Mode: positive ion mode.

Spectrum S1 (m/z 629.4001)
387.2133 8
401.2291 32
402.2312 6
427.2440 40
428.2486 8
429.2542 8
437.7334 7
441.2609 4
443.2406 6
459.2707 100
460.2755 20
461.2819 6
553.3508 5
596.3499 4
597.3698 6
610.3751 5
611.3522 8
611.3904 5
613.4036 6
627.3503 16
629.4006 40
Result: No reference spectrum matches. Tentative formulas, best first: C32H57N2O10+ 0.51. Top candidate: [M+H]+ of C32H56N2O10. Under C32H57N2O10+: main product ions: 611.3904 C32H55N2O9+, 553.3508 C29H49N2O8+, 461.2819 C22H41N2O8+, 459.2707 C22H39N2O8+, 443.2406 C21H35N2O8+, 429.2542 C22H37O8+, 427.2440 C21H35N2O7+, 401.2291 C19H33N2O7+, 387.2133 C18H31N2O7+. RT 662 s.

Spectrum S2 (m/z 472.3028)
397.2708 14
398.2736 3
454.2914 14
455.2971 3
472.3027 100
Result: [M+Na]+ of C26H43NO5; best candidate, uncertain: glycodeoxycholic acid, CC(CCC(=O)NCC(=O)O)C1CCC2C3CCC4CC(O)CCC4(C)C3CC(O)C12C. Likely class: Steroids and steroid derivatives. (p = 0.68). RT 647 s.
Ranked candidates for C26H43NO5 [M+Na]+: glycodeoxycholic acid, CC(CCC(=O)NCC(=O)O)C1CCC2C3CCC4CC(O)CCC4(C)C3CC(O)C12C: 68% | Glycoursodeoxycholic acid, CC(CCC(=O)NCC(=O)O)C1CCC2C3C(O)CC4CC(O)CCC4(C)C3CCC12C: 4% | Glycohyodeoxycholic acid, CC(CCC(=O)NCC(=O)O)C1CCC2C3CC(O)C4CC(O)CCC4(C)C3CCC12C: 4% | not listed: 24%
Peaks: 397.2708: C24H38NaO3+ | 454.2914: C26H41NNaO4+ | 472.3027: C26H43NNaO5+ (precursor)

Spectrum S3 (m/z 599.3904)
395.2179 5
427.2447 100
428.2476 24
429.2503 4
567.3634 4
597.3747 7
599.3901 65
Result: Ion C34H56NaO7+, likely [M+Na]+ of C34H56O7; structure open. (p = 0.82). RT 704 s.
Ranked candidates for C34H56O7 [M+Na]+: Defumarylhygrolidin, CCC1OC(O)(C(C)C(O)C(C)C2OC(=O)C(C)=CC(C)=CC(C)C(O)C(C)CC(C)=CC=CC2OC)CCC1C: 23% | not listed: 77%
Peaks: 395.2179: C23H32NaO4+ | 427.2447: C24H36NaO5+ | 599.3901: C34H56NaO7+ (precursor)

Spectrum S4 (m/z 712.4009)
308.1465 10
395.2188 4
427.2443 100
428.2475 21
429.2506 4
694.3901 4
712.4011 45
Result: [M+Na]+ of C38H59NO10; best candidate, uncertain: Hygrolidin amide, CCC1OC(O)(C(C)C(O)C(C)C2OC(=O)C(C)=CC(C)=CC(C)C(O)C(C)CC(C)=CC=CC2OC)CC(OC(=O)C=CC(N)=O)C1C. Likely class: Macrolides and analogues. (p = 0.65). RT 699 s.
Ranked candidates for C38H59NO10 [M+Na]+: Hygrolidin amide, CCC1OC(O)(C(C)C(O)C(C)C2OC(=O)C(C)=CC(C)=CC(C)C(O)C(C)CC(C)=CC=CC2OC)CC(OC(=O)C=CC(N)=O)C1C: 65% | not listed: 35%

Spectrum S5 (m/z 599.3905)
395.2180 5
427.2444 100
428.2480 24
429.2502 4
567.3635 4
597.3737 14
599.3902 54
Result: Ion C34H56NaO7+, likely [M+Na]+ of C34H56O7; structure open. (p = 0.82). RT 709 s.
Ranked candidates for C34H56O7 [M+Na]+: Defumarylhygrolidin, CCC1OC(O)(C(C)C(O)C(C)C2OC(=O)C(C)=CC(C)=CC(C)C(O)C(C)CC(C)=CC=CC2OC)CCC1C: 23% | not listed: 77%
Peaks: 395.2180: C23H32NaO4+ | 427.2444: C24H36NaO5+ | 599.3902: C34H56NaO7+ (precursor)

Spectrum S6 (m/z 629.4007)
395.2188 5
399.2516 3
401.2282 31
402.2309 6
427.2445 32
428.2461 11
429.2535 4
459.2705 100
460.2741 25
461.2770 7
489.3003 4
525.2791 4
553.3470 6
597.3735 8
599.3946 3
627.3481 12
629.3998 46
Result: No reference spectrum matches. Tentative formulas, best first: C32H57N2O10+ 0.09. RT 659 s.

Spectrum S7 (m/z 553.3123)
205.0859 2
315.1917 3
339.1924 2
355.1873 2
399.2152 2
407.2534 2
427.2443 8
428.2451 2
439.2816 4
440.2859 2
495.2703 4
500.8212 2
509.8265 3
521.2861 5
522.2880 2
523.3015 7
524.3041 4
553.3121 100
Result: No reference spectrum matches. No confident formula. Losses from the precursor: CH2O to 523.3015, CH4O to 521.2861, C6H10O4 to 407.2534. RT 664 s.

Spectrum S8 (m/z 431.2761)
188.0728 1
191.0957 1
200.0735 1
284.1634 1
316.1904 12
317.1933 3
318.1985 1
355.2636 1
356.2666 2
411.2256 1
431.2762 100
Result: The ion is C24H40NaO5+. Another ion of the same compound would help confirm this. RT 636 s.

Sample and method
Organism: Streptomyces
MS platform: Bruker maXis ESI Quadrupole TOF
Extract: methanol, solid phase extraction
Medium: YPM agar
Material: agar culture extract
Repository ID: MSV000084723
